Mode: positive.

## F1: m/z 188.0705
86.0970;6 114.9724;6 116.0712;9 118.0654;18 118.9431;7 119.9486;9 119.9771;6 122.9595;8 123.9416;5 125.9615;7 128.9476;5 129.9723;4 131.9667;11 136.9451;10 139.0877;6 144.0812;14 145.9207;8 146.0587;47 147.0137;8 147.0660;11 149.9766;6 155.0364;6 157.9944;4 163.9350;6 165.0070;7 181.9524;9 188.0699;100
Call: The ion is C11H10NO2+. Retention time: 89 s.

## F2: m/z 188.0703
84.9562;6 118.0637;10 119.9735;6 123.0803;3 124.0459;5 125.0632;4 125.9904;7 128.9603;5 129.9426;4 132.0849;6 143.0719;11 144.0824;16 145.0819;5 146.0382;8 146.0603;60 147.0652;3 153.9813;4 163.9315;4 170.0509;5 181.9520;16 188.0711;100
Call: Tentative composition C11H10NO2+. Retention time: 91 s.

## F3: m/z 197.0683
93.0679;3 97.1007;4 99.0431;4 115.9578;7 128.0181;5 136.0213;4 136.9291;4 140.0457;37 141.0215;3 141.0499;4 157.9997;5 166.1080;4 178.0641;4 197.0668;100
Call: By mass alone: 140.0457 C5H6N3O2+. Retention time: 91 s.

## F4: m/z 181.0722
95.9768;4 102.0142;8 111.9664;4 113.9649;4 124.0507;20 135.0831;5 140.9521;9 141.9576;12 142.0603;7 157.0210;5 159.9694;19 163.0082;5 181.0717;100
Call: The ion is C7H9N4O2+. A better scan would help confirm this. Retention time: 94 s.

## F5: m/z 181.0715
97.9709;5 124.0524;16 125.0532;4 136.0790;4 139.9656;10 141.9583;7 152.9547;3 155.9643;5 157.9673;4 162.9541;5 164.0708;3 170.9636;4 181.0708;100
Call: The ion is C7H9N4O2+. A better scan would help confirm this. Retention time: 94 s.

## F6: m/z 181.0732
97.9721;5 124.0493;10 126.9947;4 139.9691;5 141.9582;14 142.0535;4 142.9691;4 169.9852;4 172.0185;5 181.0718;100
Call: Likely inorganic or metal-containing ion. A better scan would help confirm this. (p = 0.76). Retention time: 95 s.

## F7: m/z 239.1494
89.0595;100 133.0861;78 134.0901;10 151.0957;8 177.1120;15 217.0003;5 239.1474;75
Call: Formula candidates: C10H23O6+ (score 0.61, explains 43%). Top candidate: [M+H]+ of C10H22O6. Under C10H23O6+: fragment formulas: 177.1120 C8H17O4+, 151.0957 C6H15O4+, 133.0861 C6H13O3+, 89.0595 C4H9O2+. Retention time: 104 s.

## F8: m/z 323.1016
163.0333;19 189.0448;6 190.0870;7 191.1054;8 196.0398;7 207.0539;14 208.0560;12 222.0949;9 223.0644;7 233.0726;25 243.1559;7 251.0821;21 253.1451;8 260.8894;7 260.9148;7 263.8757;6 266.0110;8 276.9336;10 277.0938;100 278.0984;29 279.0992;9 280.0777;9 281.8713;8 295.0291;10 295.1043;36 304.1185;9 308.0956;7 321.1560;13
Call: Tentative composition C18H15N2O4+. A better scan would help confirm this. Retention time: 105 s.

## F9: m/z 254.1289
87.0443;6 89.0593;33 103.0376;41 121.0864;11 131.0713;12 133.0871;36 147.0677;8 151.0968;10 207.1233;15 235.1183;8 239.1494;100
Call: By mass alone: 121.0864 C5H13O3+. Retention time: 107 s.

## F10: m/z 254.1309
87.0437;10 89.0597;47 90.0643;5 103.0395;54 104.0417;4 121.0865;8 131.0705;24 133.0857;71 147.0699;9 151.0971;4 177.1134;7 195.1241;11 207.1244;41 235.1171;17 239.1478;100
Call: No annotation. Retention time: 109 s.

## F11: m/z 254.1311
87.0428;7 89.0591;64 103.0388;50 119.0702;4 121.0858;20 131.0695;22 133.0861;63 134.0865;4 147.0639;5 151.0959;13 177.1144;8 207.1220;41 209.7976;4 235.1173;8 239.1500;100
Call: Unassigned. Retention time: 110 s.

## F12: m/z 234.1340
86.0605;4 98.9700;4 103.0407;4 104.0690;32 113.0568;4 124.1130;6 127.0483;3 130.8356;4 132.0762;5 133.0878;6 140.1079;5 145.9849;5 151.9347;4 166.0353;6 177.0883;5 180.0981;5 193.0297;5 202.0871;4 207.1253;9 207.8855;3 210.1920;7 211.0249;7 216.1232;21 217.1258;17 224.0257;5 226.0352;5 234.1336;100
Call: Tentative composition C10H20NO5+. Retention time: 110 s.

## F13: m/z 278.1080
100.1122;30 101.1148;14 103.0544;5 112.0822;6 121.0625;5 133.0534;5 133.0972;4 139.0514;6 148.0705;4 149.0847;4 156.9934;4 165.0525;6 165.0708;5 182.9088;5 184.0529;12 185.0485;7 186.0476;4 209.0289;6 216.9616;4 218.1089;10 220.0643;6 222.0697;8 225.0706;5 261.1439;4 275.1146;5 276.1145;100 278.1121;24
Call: Not annotated. Retention time: 111 s.

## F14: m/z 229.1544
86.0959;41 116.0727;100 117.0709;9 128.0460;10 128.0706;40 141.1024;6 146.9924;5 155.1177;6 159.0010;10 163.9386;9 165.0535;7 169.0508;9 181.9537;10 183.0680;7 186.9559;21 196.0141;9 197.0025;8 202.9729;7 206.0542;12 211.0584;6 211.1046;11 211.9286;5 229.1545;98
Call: C11H21N2O3+; most likely C11H20N2O3 as [M+H]+. No structure assigned. Retention time: 113 s.

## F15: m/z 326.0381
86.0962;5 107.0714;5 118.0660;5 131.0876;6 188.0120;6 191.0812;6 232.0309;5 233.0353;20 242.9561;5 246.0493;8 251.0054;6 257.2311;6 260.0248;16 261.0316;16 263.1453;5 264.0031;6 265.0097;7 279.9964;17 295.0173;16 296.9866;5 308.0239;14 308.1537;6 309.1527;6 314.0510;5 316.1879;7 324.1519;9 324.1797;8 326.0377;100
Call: Tentative composition C11H12N5O3S2+. Retention time: 125 s.

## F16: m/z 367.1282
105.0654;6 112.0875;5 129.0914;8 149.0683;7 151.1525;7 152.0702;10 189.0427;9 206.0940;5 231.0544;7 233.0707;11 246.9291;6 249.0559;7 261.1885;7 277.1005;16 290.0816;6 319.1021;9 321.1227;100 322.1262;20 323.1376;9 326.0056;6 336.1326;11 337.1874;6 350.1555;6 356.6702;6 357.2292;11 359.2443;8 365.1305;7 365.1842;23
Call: Tentative composition C20H19N2O5+. A better scan would help confirm this. (p = 0.82). Retention time: 127 s.
Assigned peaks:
  321.1227 C19H17N2O3+ (loss of CH2O2)
  290.0816 C18H12NO3+ (loss of C2H7NO2)
  233.0707 C15H9N2O+ (loss of C5H10O4)
  152.0702 C8H10NO2+
  105.0654 C3H9N2O2+

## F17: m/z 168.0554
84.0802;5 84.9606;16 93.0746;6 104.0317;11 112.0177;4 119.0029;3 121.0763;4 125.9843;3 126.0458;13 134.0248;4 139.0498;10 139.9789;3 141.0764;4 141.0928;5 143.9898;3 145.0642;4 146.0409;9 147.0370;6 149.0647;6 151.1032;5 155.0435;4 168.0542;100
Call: Mass differences fit C2H2O to 126.0458. Retention time: 128 s.

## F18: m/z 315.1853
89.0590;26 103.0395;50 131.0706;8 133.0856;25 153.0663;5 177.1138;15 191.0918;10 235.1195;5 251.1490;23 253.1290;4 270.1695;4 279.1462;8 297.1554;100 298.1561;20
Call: Likely magnesium adduct ion: MgC15H31O3S+. (p = 0.50). Retention time: 128 s.

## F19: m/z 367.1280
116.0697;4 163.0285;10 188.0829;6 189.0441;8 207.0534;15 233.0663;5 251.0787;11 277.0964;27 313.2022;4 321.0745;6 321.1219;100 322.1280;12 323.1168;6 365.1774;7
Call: Tentative composition C20H19N2O5+. A better scan would help confirm this. Retention time: 129 s.

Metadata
Organism or sample type: Homo sapiens
Acquired on: maXis impact HD
Study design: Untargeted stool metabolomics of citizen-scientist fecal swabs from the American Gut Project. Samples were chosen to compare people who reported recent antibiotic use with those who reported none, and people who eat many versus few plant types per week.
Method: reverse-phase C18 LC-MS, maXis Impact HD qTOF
Extract: 90% ethanol-water
Material: stool (fecal swab)
Title: American Gut Phase 1 - Metabolomics
